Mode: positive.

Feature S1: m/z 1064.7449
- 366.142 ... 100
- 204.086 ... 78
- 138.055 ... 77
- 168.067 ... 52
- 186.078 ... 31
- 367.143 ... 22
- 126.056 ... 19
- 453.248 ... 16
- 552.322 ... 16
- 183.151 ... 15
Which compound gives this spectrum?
Low-mass fragments fit 138.055 C7H8NO2+. Retention time: 267 s.

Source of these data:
Source: Homo sapiens
Acquired on: maXis
Sample metadata: method: positive ESI, C18 RP-UPLC, maXis Impact, 5 uL injection; material: breast milk; clinical group: healthy; extract: methanol-water (4:1)
